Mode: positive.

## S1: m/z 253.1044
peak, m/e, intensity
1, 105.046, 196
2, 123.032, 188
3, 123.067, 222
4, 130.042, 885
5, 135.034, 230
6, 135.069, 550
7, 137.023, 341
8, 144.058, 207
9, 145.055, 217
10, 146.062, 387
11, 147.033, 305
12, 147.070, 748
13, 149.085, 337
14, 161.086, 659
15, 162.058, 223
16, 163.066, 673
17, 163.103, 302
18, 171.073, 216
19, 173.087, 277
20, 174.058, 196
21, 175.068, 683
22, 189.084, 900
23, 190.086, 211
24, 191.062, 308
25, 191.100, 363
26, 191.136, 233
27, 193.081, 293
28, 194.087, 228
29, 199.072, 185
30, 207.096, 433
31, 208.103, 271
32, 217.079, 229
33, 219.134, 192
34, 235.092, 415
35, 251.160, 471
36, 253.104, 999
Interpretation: Losses from the precursor: 3 H2O to 199.072. Formula: undetermined. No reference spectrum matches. tR 2.5 min.

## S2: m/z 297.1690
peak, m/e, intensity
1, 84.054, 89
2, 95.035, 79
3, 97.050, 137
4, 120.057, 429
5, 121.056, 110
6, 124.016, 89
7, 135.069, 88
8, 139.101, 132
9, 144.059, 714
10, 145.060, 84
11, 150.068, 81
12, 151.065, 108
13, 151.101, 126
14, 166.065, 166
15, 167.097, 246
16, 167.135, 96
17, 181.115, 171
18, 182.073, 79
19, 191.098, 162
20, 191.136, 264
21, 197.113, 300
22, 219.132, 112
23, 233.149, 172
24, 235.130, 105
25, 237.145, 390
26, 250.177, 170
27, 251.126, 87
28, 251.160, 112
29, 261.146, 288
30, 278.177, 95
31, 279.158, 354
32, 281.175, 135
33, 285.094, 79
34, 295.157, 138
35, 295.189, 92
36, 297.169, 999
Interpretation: Losses from the precursor: H2O to 279.158, C2H6O to 251.126. Fragments with one fitting formula: 97.050 C3H5N4+, 95.035 C3H3N4+. Formula: undetermined. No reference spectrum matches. tR 2.5 min.

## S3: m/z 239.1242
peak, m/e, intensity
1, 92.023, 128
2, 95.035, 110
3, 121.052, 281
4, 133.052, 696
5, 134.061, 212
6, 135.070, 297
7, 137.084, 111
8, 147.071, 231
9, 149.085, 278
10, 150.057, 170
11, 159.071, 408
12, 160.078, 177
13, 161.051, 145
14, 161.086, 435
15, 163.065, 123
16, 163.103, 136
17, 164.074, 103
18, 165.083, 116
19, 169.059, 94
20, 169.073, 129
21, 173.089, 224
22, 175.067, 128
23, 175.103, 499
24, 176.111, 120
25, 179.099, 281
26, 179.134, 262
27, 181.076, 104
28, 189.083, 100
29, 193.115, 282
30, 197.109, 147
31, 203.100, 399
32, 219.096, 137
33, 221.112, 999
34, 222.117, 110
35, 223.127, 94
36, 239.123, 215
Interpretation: Losses from the precursor: H2O to 221.112. Fragments with one fitting formula: 95.035 C3H3N4+. Formula: undetermined. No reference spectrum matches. tR 2.6 min.

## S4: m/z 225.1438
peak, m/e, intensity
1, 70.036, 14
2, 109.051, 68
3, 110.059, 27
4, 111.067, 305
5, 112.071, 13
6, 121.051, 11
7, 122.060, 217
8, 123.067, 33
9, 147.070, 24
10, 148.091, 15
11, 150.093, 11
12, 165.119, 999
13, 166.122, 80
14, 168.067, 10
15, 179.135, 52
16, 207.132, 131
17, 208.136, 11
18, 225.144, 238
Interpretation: Losses from the precursor: H2O to 207.132. Formula: undetermined. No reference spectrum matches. tR 2.7 min.

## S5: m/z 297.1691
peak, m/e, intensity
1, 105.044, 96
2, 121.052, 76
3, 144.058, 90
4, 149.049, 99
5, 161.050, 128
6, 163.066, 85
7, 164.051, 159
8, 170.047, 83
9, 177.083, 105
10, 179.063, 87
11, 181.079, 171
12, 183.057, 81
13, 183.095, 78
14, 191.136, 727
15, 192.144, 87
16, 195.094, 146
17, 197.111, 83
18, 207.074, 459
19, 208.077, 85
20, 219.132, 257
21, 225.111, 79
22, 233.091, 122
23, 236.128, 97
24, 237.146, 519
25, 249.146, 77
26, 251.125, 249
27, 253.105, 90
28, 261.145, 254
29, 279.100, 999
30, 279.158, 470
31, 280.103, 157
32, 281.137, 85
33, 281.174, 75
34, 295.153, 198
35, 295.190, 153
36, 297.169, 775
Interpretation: Losses from the precursor: H2O to 279.158. Fragments with one fitting formula: 105.044 C6H5N2+. Formula: undetermined. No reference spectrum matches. tR 2.7 min.

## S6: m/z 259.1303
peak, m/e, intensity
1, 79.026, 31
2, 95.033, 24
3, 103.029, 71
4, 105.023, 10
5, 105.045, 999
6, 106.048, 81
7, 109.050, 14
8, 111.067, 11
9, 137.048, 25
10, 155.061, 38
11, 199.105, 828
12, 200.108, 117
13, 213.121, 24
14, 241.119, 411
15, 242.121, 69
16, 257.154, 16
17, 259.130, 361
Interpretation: Losses from the precursor: H2O to 241.119. Formula: undetermined. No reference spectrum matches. tR 2.8 min.

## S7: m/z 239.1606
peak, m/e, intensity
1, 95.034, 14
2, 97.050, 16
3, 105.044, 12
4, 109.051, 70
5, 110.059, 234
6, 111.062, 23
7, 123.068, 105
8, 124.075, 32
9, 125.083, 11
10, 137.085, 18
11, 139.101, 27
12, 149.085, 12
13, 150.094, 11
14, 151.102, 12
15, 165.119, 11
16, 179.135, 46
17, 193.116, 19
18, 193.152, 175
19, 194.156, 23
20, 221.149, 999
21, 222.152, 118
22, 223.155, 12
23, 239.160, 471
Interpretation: Losses from the precursor: H2O to 221.149. Tentative formulas, best first: C9H23N2O5+ (36% of fragment height). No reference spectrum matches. tR 2.8 min.

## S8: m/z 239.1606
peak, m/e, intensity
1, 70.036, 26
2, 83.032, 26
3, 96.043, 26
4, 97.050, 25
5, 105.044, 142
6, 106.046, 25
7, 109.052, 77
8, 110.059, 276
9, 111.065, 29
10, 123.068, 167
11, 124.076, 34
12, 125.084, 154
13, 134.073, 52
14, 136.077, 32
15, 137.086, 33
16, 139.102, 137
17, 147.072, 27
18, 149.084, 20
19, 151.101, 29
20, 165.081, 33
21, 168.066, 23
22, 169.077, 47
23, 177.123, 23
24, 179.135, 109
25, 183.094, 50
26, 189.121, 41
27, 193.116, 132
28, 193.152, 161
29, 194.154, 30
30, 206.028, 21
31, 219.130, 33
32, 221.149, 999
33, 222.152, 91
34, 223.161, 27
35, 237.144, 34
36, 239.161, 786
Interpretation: Losses from the precursor: H2O to 221.149. Tentative formulas, best first: C9H23N2O5+ (43% of fragment height). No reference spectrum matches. tR 2.8 min.

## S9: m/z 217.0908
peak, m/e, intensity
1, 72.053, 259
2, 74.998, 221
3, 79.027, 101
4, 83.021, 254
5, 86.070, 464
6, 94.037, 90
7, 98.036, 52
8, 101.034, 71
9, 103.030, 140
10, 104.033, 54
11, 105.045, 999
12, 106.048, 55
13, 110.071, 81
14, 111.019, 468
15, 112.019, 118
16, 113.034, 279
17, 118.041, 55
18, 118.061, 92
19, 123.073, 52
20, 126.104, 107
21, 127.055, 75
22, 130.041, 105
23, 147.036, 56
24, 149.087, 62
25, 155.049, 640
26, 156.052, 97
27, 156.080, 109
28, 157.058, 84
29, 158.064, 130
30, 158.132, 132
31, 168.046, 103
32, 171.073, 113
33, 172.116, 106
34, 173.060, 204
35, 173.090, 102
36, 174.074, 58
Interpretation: Fragments with one fitting formula: 156.080 C11H10N+, 110.071 C5H8N3+, 101.034 C3H5N2O2+. Formula: undetermined. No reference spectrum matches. tR 2.8 min.

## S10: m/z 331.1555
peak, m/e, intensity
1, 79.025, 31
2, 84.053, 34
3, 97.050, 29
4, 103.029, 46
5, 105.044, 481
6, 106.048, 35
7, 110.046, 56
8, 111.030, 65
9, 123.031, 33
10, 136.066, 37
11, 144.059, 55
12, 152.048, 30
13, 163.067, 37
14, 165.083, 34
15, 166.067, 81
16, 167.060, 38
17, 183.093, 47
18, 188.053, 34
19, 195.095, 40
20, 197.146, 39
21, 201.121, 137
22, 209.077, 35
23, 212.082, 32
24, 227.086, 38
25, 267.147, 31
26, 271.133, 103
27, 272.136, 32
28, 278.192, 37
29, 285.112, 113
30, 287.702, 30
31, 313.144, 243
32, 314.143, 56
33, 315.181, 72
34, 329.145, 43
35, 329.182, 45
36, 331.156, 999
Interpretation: Losses from the precursor: H2O to 313.144, C2H6O to 285.112, C2H4O2 to 271.133. Fragments with one fitting formula: 105.044 C6H5N2+, 97.050 C3H5N4+. Formula: undetermined. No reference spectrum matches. tR 2.8 min.

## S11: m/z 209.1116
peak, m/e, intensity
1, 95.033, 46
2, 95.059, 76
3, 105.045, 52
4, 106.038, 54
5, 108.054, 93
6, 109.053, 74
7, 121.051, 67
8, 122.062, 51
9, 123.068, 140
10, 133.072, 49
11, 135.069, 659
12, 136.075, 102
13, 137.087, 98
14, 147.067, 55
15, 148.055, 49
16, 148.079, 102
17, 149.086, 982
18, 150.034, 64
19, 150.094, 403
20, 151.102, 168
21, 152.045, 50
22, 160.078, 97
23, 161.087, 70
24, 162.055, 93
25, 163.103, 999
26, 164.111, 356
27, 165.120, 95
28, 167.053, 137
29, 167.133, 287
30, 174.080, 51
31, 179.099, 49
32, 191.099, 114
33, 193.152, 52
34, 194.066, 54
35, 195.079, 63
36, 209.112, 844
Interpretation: Fragments with one fitting formula: 105.045 C6H5N2+. Formula: undetermined. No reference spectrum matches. tR 2.8 min.

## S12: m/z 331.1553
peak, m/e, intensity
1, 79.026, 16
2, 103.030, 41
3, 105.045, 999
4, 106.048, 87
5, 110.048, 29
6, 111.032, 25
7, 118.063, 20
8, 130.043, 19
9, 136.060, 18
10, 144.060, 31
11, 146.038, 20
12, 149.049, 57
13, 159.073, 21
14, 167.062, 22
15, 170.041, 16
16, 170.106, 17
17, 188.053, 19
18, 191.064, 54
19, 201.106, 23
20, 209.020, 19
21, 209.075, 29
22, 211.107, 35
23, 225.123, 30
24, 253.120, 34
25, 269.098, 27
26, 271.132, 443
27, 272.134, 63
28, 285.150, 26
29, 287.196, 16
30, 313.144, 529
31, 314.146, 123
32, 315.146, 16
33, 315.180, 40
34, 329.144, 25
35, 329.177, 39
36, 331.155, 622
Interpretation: Ion formula probably C19H23O5+. tR 2.9 min.

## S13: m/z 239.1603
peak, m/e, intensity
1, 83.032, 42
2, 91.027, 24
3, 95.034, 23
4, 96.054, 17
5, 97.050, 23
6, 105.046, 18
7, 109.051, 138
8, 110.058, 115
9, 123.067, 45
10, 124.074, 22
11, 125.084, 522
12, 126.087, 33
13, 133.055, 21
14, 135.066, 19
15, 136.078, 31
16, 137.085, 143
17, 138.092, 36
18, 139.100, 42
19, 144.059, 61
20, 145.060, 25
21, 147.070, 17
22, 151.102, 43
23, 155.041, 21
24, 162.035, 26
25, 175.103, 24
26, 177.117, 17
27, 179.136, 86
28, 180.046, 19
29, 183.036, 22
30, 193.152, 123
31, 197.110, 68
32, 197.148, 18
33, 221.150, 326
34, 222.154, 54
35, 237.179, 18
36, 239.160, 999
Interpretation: Losses from the precursor: H2O to 221.150. Tentative formulas, best first: C9H23N2O5+ (26% of fragment height). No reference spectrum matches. tR 3.0 min.

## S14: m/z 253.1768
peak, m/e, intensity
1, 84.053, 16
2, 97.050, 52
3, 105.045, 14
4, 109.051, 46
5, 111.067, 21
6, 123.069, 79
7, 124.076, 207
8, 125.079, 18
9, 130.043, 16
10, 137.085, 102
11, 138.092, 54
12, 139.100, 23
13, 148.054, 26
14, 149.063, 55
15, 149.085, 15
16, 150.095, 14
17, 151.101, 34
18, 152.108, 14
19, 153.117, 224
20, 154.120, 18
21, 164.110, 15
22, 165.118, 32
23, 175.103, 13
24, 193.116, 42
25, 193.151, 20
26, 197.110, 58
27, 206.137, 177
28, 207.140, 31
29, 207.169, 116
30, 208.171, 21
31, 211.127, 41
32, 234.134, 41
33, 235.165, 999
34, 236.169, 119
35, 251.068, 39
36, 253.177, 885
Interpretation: Losses from the precursor: H2O to 235.165. Tentative formulas, best first: C10H25N2O5+ (32% of fragment height). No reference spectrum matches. tR 3.0 min.

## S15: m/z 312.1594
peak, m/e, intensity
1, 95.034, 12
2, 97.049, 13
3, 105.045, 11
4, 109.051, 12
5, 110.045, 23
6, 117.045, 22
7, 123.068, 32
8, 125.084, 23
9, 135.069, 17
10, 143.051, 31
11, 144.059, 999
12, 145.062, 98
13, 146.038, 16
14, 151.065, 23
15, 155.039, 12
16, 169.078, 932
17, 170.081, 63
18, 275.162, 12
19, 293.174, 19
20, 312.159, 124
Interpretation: Ion formula probably C19H22NO3+. This scan alone may not settle the call. Some main peaks are unassigned, so the spectrum may be mixed. tR 3.0 min.

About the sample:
Organism listed for the study: Several mushrooms species
Instrument: impact HD
Study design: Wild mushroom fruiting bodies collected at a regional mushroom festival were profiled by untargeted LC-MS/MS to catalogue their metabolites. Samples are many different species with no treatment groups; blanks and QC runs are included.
This injection: material: mushroom fruiting body tissue; setting: wild collected, mushroom festival, rural; extract: methanol
Project: Mount Pisgah Mushrooms 2019 Samples
Keywords: Mushrooms, Mount Pisgah
Repository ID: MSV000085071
